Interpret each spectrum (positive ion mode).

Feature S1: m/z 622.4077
dominant [> 60 %]: 184.0731 [C5H15NO4P+] | minor [5–25 %]: 481.3568	622.4103 [precursor] | trace [≤ 5 %]: 88.1120	472.7774	528.5164	560.0660
Identity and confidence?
Probably PC 23:1;O, C31H60NO9P, as [M+H]+. RT = 242 s Collision energy 30.

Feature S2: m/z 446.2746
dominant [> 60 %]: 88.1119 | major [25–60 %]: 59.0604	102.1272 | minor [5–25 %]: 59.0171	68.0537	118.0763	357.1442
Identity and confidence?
By mass alone: 102.1272 C6H16N+, 88.1119 C5H14N+, 59.0604 C2H7N2+. The spectrum may be mixed. RT = 263 s Collision energy 30.

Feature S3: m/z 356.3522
dominant [> 60 %]: 88.1125 [C5H14N+]	95.0853 [C7H11+]	102.1277 [C6H16N+]	339.3476 | major [25–60 %]: 338.3491
Annotation?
Ion formula C22H46NO2+; adduct and structure open. The spectrum may be mixed. RT = 233 s Collision energy 30.

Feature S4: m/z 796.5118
dominant [> 60 %]: 184.0731 [C5H15NO4P+] | trace [≤ 5 %]: 86.0963 [C5H12N+]	185.0770	796.5114 [precursor]
Which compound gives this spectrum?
A weak lead: PS 37:5, C43H74NO10P, [M+H]+. RT = 280 s Collision energy 30.

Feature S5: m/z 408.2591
dominant [> 60 %]: 89.0593 [C4H9O2+]	133.0862 [C6H13O3+]	195.1222 [C8H19O5+] | major [25–60 %]: 97.0655 [C6H9O+]	199.9756	221.1960	307.8683
Which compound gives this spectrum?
Tentative composition C19H38NO8+. The spectrum may be mixed. RT = 257 s Collision energy 30.
Chance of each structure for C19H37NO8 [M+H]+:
  C#CCOCCOCCOCCOCCOCCOCCOCCOCCN (10%)
  none of these (90%)

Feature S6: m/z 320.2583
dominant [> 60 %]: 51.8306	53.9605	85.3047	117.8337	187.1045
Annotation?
Ion formula C20H34NO2+; adduct and structure open. A better scan would help confirm this. Some main peaks are unassigned, so the spectrum may be mixed. The spectrum may be mixed. RT = 233 s Collision energy 30.

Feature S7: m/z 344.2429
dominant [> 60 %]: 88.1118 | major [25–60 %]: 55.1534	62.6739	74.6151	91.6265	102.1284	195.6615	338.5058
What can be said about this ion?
Tentative composition C18H34NO5+. Some main peaks are unassigned, so the spectrum may be mixed. The spectrum may be mixed. RT = 259 s Collision energy 30.

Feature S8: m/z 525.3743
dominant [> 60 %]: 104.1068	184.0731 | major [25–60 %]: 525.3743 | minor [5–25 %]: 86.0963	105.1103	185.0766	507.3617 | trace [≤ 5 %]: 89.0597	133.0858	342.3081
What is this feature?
Ion formula C26H55NO7P+; adduct and structure open. Likely class: Glycerophospholipids. What was isolated is the M+1 isotope of that ion. RT = 239 s Collision energy 30.

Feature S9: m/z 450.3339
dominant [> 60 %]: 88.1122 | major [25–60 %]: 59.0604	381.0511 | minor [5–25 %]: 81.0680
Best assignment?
Tentative composition C23H49NO5P+. This ion alone may not settle the call. Some main peaks are unassigned, so the spectrum may be mixed. The spectrum may be mixed. RT = 277 s Collision energy 30.

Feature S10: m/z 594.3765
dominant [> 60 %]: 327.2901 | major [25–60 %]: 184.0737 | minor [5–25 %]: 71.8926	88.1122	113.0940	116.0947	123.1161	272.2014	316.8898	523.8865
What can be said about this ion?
Ion formula C29H57NO9P+; adduct and structure open. A better scan would help confirm this. The spectrum may be mixed. RT = 234 s Collision energy 30.

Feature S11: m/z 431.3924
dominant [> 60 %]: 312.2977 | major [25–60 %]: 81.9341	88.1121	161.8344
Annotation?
Tentative composition C25H52NO4+. What was isolated is the M+1 isotope of that ion. The spectrum may be mixed. RT = 233 s Collision energy 30.

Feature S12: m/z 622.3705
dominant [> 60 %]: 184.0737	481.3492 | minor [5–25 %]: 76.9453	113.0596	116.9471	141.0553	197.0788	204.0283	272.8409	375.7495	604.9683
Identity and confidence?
Ion formula C30H57NO10P+; adduct and structure open. RT = 259 s Collision energy 30.

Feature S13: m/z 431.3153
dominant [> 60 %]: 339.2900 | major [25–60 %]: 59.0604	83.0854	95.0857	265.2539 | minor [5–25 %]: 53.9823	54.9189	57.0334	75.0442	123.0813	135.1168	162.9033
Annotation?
Tentative composition C27H43O4+. The spectrum may be mixed. RT = 245 s Collision energy 30.

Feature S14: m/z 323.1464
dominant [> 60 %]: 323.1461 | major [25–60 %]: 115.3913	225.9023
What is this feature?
Ion formula C15H24NaO6+; adduct and structure open. This ion alone may not settle the call. The spectrum may be mixed. RT = 265 s Collision energy 30.

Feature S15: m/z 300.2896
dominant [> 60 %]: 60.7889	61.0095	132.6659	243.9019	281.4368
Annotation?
Ion formula C18H38NO2+; adduct and structure open. A better scan would help confirm this. Some main peaks are unassigned, so the spectrum may be mixed. The spectrum may be mixed. RT = 238 s Collision energy 30.

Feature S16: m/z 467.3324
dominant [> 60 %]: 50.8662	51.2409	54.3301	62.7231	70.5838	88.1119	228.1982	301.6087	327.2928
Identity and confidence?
Tentative composition C23H49NO6P+. What was isolated is the M+1 isotope of that ion. The spectrum may be mixed. RT = 230 s Collision energy 30.

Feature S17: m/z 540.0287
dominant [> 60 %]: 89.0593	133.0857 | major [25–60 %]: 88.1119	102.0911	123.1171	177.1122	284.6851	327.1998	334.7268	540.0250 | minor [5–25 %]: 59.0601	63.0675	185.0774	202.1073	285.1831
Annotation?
By mass alone: 133.0857 C6H13O3+, 102.0911 C5H12NO+, 89.0593 C4H9O2+, 88.1119 C5H14N+, 59.0601 C2H7N2+. The spectrum may be mixed. RT = 231 s Collision energy 30.

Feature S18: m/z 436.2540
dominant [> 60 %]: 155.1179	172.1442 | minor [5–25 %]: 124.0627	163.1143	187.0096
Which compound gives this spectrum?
By mass alone: 172.1442 C8H18N3O+, 155.1179 C8H15N2O+. The spectrum may be mixed. RT = 240 s Collision energy 30.

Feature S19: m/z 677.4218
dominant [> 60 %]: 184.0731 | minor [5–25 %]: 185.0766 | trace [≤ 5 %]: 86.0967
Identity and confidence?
Probably PC 26:3;O2, C34H62NO10P, as [M+H]+. What was isolated is the M+1 isotope of that ion. RT = 239 s Collision energy 30.

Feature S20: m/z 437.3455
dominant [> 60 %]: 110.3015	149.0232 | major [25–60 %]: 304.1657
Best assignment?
Ion formula C26H46NO4+; adduct and structure open. What was isolated is the M+1 isotope of that ion. The spectrum may be mixed. RT = 276 s Collision energy 30.

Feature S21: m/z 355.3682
dominant [> 60 %]: 338.3410 [C22H44NO+ loss of NH3]	355.3682 [precursor] | major [25–60 %]: 72.0808 [C4H10N+] | minor [5–25 %]: 88.1119 [C5H14N+]	96.0888	97.1007 [C7H13+]	181.0820
Which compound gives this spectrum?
Likely formula C22H46N2O ([M+H]+, ion C22H47N2O+). The spectrum may be mixed. RT = 231 s Collision energy 30.

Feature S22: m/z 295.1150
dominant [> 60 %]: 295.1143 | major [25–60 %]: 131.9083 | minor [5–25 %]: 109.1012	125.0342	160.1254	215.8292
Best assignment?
Ion formula C13H20NaO6+; adduct and structure open. This ion alone may not settle the call. The spectrum may be mixed. RT = 268 s Collision energy 30.

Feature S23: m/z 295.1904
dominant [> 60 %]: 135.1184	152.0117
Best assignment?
Tentative composition C17H27O4+. A better scan would help confirm this. The spectrum may be mixed. RT = 255 s Collision energy 30.

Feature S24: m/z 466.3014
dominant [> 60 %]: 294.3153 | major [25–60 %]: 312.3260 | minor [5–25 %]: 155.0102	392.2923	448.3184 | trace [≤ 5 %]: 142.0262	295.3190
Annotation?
Candidate ion formulas, none certain: C22H44NO9+, score 0.57. The spectrum may be mixed. RT = 269 s Collision energy 30.

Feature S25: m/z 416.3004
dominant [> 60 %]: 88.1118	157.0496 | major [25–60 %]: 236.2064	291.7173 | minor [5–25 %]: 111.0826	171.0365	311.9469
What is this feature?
By mass alone: 157.0496 C7H9O4+, 88.1118 C5H14N+. The spectrum may be mixed. RT = 276 s Collision energy 30.

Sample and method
Source: Caenorhabditis elegans
Mass spectrometer: Thermo Orbitrap ID-X Tribrid
Time: day 1 adult
Method: positive mode lipidomics, C18
Material: whole worms (day 1 adults)
Genotype: wild type
Medium: NGM plates with OP50, 51 mM NaCl
Run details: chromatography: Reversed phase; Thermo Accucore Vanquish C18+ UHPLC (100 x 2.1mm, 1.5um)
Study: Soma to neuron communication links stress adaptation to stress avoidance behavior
